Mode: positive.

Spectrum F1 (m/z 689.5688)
181.084/1 <C8H14NaO3+>;193.085/1;211.096/2 <C11H15O4+>;237.111/1 <C13H17O4+>;277.181/1;329.158/3;337.200/1;365.266/3 <C20H38NaO4+>;366.275/1;379.282/4 <C21H40NaO4+>;380.289/2;393.295/1;394.308/1;449.362/4 <C28H49O4+>;450.368/1;463.369/1;517.424/14 <C31H58NaO4+>;518.427/4;519.427/1;686.439/2;687.450/1;687.592/1;689.569/100 <C41H78NaO6+ precursor>
Assignment: Likely formula C41H78O6 ([M+Na]+, ion C41H78NaO6+). A better scan would help confirm this. RT 613 s.

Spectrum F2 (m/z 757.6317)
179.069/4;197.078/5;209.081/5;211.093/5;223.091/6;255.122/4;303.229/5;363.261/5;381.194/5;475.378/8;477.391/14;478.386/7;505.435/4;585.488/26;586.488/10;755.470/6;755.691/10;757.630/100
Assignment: Ion formula probably C46H86NaO6+. A better scan would help confirm this. RT 585 s.

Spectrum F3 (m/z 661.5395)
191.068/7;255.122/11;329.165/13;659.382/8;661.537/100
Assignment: Ion formula probably C39H74NaO6+. A better scan would help confirm this. RT 603 s.

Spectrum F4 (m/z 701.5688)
181.080/2;195.098/2;295.151/2 <C14H24NaO5+>;379.278/9;380.290/3;383.200/2;393.292/6;394.303/3;397.181/2;407.315/2 <C25H43O4+>;435.345/15;436.345/3;449.360/39 <C26H50NaO4+>;450.364/9;475.374/4 <C28H52NaO4+>;515.402/2;529.421/24 <C32H58NaO4+>;530.428/9;531.442/3 <C34H59O4+>;698.652/11;699.409/2;699.590/3;699.650/4;701.570/100 <C42H78NaO6+ precursor>
Assignment: Ion formula probably C42H78NaO6+. RT 558 s.

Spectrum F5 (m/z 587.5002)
181.082/1;197.078/1 <C8H14NaO4+>;253.140/1 <C12H22NaO4+>;305.244/5 <C18H34NaO2+>;306.249/1;329.171/1;529.374/1;529.461/1;587.499/100 <C36H68NaO4+ precursor>
Assignment: Ion formula probably C36H68NaO4+. A better scan would help confirm this. RT 578 s.

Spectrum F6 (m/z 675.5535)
313.165/1;329.155/1;330.156/1;351.251/2 <C19H36NaO4+>;352.252/1;365.267/4;366.274/1;379.284/1 <C23H39O4+>;407.308/1;449.360/3 <C26H50NaO4+>;450.371/1;463.375/2 <C27H52NaO4+>;464.381/1;503.406/15 <C30H56NaO4+>;504.413/5;505.414/1;633.506/1;675.553/100 <C40H76NaO6+ precursor>
Assignment: Likely formula C40H76O6 ([M+Na]+, ion C40H76NaO6+). RT 584 s.

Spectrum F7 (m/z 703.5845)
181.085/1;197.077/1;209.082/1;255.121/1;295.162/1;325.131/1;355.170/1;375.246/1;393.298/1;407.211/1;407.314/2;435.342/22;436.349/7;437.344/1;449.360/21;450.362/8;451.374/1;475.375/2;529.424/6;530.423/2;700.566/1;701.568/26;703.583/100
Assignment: Ion formula probably C42H80NaO6+. A better scan would help confirm this. RT 561 s.

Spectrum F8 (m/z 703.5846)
193.088/1;195.103/1;197.078/1 <C8H14NaO4+>;211.093/1 <C9H16NaO4+>;223.094/1 <C10H16NaO4+>;255.119/1;269.139/1;311.145/1;365.271/5;366.268/2;379.282/20 <C21H40NaO4+>;380.286/6;477.392/3;478.399/1;531.437/24 <C32H60NaO4+>;532.443/10;533.443/3;700.595/1;700.641/1;701.569/1;703.584/100 <C42H80NaO6+ precursor>
Assignment: Likely formula C42H80O6 ([M+Na]+, ion C42H80NaO6+). A better scan would help confirm this. RT 590 s.
Ranked candidates for C42H80O6 [M+Na]+: 2,2-bis(dodecanoyloxymethyl)butyl dodecanoate, CCCCCCCCCCCC(=O)OCC(CC)(COC(=O)CCCCCCCCCCC)COC(=O)CCCCCCCCCCC (0.16) | none of these (0.84)

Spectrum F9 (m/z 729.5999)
195.098/13;237.110/20 <C11H18NaO4+>;253.104/9 <C11H18NaO5+>;253.144/7;329.154/8;425.213/9;449.363/27 <C28H49O4+>;475.378/19 <C30H51O4+>;557.460/16;559.471/11;726.693/8;729.601/100 <C44H82NaO6+ precursor>
Assignment: Ion formula probably C44H82NaO6+. A better scan would help confirm this. RT 574 s.

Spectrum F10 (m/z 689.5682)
179.068/1;183.061/1;195.137/1;209.076/1;211.131/1;219.100/1;329.158/1;347.292/2 <C21H40NaO2+>;351.253/3 <C21H35O4+>;352.254/1;365.265/29 <C20H38NaO4+>;366.271/6;367.278/1;435.344/1;477.387/3;478.389/1;517.423/21 <C31H58NaO4+>;518.425/6;519.429/1;686.431/1;687.476/1;689.569/100 <C41H78NaO6+ precursor>
Assignment: Ion formula probably C41H78NaO6+. RT 564 s.

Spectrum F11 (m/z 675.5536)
351.249/2 <C19H36NaO4+>;435.342/3;436.348/1;449.359/3 <C26H50NaO4+>;450.363/1;503.406/7 <C30H56NaO4+>;504.409/3;633.500/1;675.553/100 <C40H76NaO6+ precursor>
Assignment: Ion formula probably C40H76NaO6+. RT 543 s.

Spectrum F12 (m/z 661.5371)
337.233/3 <C18H34NaO4+>;338.241/1;351.251/3 <C19H36NaO4+>;352.254/1;365.270/1 <C22H37O4+>;393.300/1 <C24H41O4+>;407.310/1;449.361/3;450.363/1;463.375/1 <C27H52NaO4+>;489.392/15 <C29H54NaO4+>;490.394/5;491.405/2 <C29H56NaO4+>;619.486/2;620.488/1;661.538/100 <C39H74NaO6+ precursor>
Assignment: Ion formula probably C39H74NaO6+. RT 558 s.

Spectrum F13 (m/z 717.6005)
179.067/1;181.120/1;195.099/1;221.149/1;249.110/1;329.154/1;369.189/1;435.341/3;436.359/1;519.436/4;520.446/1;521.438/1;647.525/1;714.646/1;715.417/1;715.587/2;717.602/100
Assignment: Ion formula probably C43H82NaO6+. RT 552 s.

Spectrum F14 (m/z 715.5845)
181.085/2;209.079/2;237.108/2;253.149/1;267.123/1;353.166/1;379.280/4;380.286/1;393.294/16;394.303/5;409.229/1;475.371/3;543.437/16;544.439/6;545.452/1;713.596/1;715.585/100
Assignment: Ion formula probably C43H80NaO6+. A better scan would help confirm this. RT 579 s.

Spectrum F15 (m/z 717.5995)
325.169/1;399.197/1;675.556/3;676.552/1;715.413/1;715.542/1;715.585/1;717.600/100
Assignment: Ion formula probably C43H82NaO6+. A better scan would help confirm this. RT 596 s.

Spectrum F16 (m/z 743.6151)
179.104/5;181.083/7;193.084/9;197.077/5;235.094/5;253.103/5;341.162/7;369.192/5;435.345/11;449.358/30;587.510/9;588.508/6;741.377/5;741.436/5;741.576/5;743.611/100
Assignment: Ion formula probably C45H84NaO6+. A better scan would help confirm this. RT 612 s.

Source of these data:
Mass spectrometer: maXis
Run type: standard
Material: synthetic acyl ester mixture with fatty acid C10:0
Method: LC-MS/MS, maXis Q-ToF, positive mode
Project: Synthetic mixtures of acyl esters
Repository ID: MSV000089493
